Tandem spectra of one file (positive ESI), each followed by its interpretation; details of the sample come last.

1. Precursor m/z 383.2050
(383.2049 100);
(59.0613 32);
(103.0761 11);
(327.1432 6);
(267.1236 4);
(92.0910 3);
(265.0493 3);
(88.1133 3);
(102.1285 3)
Ion formula probably C18H32NaO7+. This spectrum alone may not be enough to confirm it. Retention 301 s.

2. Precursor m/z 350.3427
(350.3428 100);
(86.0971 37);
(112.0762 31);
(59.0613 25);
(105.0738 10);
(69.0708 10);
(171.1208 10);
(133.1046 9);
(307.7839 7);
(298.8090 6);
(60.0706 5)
C23H44NO+; most likely C23H43NO as [M+H]+. No structure assigned. Class: Piperidines. Estimated probability 0.94. Retention 305 s.
Fragment ions: 69.0708 C5H9+; 86.0971 C5H12N+; 112.0762 C6H10NO+; 350.3428 C23H44NO+ (precursor)

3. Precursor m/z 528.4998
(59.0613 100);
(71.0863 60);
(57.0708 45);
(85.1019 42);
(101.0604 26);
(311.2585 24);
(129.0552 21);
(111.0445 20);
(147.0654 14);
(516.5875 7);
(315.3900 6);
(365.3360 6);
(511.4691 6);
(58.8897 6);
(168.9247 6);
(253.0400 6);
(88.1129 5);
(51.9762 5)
C32H66NO4+; most likely C32H62O4 as [M+NH4]+. No structure assigned. Estimated probability 0.90. Retention 316 s.
Fragment ions: 57.0708 C4H9+; 71.0863 C5H11+; 85.1019 C6H13+; 101.0604 C5H9O2+; 111.0445 C6H7O2+; 129.0552 C6H9O3+; 147.0654 C6H11O4+
Ranked candidates for C32H62O4 [M+NH4]+: bis(11-methyldodecyl) hexanedioate, CC(C)CCCCCCCCCCOC(=O)CCCCC(=O)OCCCCCCCCCCC(C)C (0.16); ditridecyl hexanedioate, CCCCCCCCCCCCCOC(=O)CCCCC(=O)OCCCCCCCCCCCCC (0.12); not listed (0.72)

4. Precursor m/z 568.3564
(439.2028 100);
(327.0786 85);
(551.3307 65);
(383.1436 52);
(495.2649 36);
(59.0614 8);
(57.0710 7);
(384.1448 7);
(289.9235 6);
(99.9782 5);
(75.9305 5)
Ion formula probably C34H51NO4P+. This scan alone may not settle the call. Retention 317 s.

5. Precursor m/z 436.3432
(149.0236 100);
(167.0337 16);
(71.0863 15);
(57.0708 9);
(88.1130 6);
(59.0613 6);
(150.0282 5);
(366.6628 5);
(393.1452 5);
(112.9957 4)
C26H46NO4+; most likely C26H42O4 as [M+NH4]+. No structure assigned. Estimated probability 0.91. Retention 322 s.
Fragment ions: 57.0708 C4H9+; 71.0863 C5H11+; 149.0236 C8H5O3+
Ranked candidates for C26H42O4 [M+NH4]+: Dinonyl phthalate, CCCCCCCCCOC(=O)c1ccccc1C(=O)OCCCCCCCCC (0.11); Octyl decyl phthalate, CCCCCCCCCCOC(=O)c1ccccc1C(=O)OCCCCCCCC (0.05); 1-O-heptyl 2-O-undecyl benzene-1,2-dicarboxylate, CCCCCCCCCCCOC(=O)c1ccccc1C(=O)OCCCCCCC (0.04); bis(2-ethylheptyl) benzene-1,2-dicarboxylate, CCCCCC(CC)COC(=O)c1ccccc1C(=O)OCC(CC)CCCCC (0.03); not listed (0.77)

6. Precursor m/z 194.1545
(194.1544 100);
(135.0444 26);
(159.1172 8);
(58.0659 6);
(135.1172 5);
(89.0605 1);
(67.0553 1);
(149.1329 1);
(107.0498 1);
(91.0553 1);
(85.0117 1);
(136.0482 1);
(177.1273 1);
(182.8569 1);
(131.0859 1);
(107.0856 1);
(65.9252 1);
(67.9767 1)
C12H20NO+; most likely C12H19NO as [M+H]+. No structure assigned. Retention 326 s.

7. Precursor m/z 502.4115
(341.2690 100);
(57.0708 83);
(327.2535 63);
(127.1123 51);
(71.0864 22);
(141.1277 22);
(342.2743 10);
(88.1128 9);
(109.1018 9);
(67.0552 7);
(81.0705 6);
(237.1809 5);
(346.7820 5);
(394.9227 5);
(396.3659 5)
The ion is C28H56NO6+. Class: Glycerolipids. Estimated probability 1.00. Retention 328 s.
Fragment ions: 57.0708 C4H9+; 67.0552 C5H7+; 71.0864 C5H11+; 81.0705 C6H9+; 109.1018 C8H13+; 127.1123 C8H15O+; 141.1277 C9H17O+

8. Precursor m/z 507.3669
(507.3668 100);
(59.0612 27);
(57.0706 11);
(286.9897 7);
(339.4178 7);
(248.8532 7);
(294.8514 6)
The ion is C28H52NaO6+. This scan alone may not settle the call. Retention 328 s.

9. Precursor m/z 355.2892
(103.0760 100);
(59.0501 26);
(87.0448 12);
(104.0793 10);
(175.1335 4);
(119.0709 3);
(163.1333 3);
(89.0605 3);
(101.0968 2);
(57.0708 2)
C17H40NO6+; most likely C17H36O6 as [M+NH4]+. No structure assigned. The selected precursor is its M+1 isotope peak. Estimated probability 0.74. Retention 332 s.

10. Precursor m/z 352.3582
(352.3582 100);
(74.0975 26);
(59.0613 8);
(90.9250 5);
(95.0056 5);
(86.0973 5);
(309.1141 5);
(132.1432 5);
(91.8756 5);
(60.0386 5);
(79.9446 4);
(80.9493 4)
Ion formula probably C23H46NO+. Retention 343 s.

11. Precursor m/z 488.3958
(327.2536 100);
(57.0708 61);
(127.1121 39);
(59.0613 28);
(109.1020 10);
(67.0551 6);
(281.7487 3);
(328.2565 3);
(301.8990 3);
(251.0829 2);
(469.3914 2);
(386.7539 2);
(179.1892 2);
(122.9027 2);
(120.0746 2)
Ion formula probably C27H54NO6+. Retention 345 s.

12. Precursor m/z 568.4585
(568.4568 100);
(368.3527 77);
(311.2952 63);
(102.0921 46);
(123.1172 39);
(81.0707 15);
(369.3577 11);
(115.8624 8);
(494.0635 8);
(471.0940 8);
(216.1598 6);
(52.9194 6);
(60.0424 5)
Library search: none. Formula: undetermined. Low-mass fragments fit 123.1172 C9H15+, 102.0921 C5H12NO+, 81.0707 C6H9+. Retention 358 s.

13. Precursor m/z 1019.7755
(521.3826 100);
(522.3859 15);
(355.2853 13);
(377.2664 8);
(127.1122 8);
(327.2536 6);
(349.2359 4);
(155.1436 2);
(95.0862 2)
The ion is C58H108NaO12+. Some main peaks are unassigned, so the spectrum may be mixed. Retention 367 s.

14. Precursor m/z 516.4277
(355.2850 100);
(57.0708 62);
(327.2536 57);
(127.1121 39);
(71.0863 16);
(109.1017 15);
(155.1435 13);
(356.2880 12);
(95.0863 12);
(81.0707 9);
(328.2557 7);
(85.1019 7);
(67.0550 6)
The ion is C29H58NO6+. Retention 372 s.

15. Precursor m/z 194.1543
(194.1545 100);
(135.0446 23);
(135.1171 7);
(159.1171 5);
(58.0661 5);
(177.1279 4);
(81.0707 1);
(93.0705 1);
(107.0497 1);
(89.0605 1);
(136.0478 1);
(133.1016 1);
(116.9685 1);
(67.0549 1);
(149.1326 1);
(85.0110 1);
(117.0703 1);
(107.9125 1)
C12H20NO+; most likely C12H19NO as [M+H]+. No structure assigned. Retention 373 s.

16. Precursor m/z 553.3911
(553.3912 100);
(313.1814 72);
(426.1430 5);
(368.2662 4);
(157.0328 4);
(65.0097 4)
Ion formula probably C30H58NaO5S+. This scan alone may not settle the call. Retention 375 s.

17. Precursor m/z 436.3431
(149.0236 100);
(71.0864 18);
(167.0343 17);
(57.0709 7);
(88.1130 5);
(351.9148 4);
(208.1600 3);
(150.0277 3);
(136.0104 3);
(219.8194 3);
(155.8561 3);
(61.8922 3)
C26H46NO4+; most likely C26H42O4 as [M+NH4]+. No structure assigned. Class: Benzene and substituted derivatives. Estimated probability 0.92. Retention 376 s.
Fragment ions: 57.0709 C4H9+; 71.0864 C5H11+; 149.0236 C8H5O3+; 167.0343 C8H7O4+
Ranked candidates for C26H42O4 [M+NH4]+: Dinonyl phthalate, CCCCCCCCCOC(=O)c1ccccc1C(=O)OCCCCCCCCC (0.11); Octyl decyl phthalate, CCCCCCCCCCOC(=O)c1ccccc1C(=O)OCCCCCCCC (0.05); 1-O-heptyl 2-O-undecyl benzene-1,2-dicarboxylate, CCCCCCCCCCCOC(=O)c1ccccc1C(=O)OCCCCCCC (0.04); bis(2-ethylheptyl) benzene-1,2-dicarboxylate, CCCCCC(CC)COC(=O)c1ccccc1C(=O)OCC(CC)CCCCC (0.03); not listed (0.77)

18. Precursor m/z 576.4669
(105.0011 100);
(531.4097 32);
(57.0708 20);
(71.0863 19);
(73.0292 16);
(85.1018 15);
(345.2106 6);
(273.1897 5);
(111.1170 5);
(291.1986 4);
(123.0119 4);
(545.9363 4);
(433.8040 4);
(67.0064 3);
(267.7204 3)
C32H66NO5S+; most likely C32H62O5S as [M+NH4]+. No structure assigned. Class: Carboxylic acids and derivatives. Estimated probability 0.89. Retention 378 s.
Fragment ions: 57.0708 C4H9+; 71.0863 C5H11+; 73.0292 C3H5O2+; 85.1018 C6H13+; 105.0011 C3H5O2S+; 111.1170 C8H15+; 123.0119 C3H7O3S+; 273.1897 C15H29O2S+; 531.4097 C30H59O5S+ (loss of C2H7N)
Ranked candidates for C32H62O5S [M+NH4]+: CCCCCCCCCCCCCCOC(=O)CCS(=O)CCC(=O)OCCCCCCCCCCCC (in silico) (0.20); not listed (0.80)

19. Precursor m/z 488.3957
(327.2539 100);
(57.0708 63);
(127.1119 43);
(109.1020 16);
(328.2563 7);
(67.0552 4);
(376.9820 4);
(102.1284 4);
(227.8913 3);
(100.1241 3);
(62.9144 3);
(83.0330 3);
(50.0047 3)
Ion formula probably C27H54NO6+. Retention 383 s.
Fragment ions: 57.0708 C4H9+; 67.0552 C5H7+; 109.1020 C8H13+; 127.1119 C8H15O+; 327.2539 C19H35O4+

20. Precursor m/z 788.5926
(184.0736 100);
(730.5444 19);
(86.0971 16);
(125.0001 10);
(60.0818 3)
Ion formula probably C42H83N3O8P+. Estimated probability 0.67. Retention 383 s.
Fragment ions: 86.0971 C5H12N+; 125.0001 C2H6O4P+; 730.5444 C40H77NO8P+ (loss of C2H6N2)

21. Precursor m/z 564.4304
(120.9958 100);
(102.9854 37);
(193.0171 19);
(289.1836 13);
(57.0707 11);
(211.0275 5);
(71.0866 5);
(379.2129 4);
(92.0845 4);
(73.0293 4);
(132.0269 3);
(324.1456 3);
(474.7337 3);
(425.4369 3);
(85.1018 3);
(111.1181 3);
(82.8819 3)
C30H62NO6S+; most likely C30H58O6S as [M+NH4]+. No structure assigned. Estimated probability 0.80. Retention 384 s.
Fragment ions: 57.0707 C4H9+; 71.0866 C5H11+; 102.9854 C3H3O2S+; 120.9958 C3H5O3S+; 193.0171 C6H9O5S+
Ranked candidates for C30H58O6S [M+NH4]+: Propanoic acid, 3,3'-sulfonylbis-, didodecyl ester, CCCCCCCCCCCCOC(=O)CCS(=O)(=O)CCC(=O)OCCCCCCCCCCCC (0.46); not listed (0.54)

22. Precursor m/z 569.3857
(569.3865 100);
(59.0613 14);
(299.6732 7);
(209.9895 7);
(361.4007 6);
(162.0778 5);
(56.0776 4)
The ion is C30H58NaO6S+. This ion alone may not settle the call. Retention 385 s.

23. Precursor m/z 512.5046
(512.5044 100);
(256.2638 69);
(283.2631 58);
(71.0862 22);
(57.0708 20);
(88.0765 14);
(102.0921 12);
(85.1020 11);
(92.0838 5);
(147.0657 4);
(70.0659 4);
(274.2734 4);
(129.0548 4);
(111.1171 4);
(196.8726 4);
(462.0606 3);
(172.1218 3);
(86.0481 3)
The ion is C32H66NO3+. Retention 386 s.

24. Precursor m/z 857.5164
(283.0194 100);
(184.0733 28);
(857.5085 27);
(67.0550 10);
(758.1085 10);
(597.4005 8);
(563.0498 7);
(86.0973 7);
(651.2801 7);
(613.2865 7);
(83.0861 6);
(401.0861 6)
Ion formula probably C43H79NaO13P+. Retention 392 s.

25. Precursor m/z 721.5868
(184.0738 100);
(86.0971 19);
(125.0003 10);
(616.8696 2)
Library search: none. Candidate ion formulas, none certain: C39H82N2O7P+ 0.60. Top candidate: [M+H]+ of C39H81N2O7P. Assuming C39H82N2O7P+: fragment formulas: 184.0738 C5H15NO4P+, 125.0003 C2H6O4P+, 86.0971 C5H12N+. Retention 399 s.

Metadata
Organism: Homo sapiens
Preparation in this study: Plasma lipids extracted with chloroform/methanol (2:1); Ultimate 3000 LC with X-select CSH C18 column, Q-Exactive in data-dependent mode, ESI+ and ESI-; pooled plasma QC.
Method: positive mode (ESI+)
Extract: chloroform/methanol (2:1)
Material: plasma
Title: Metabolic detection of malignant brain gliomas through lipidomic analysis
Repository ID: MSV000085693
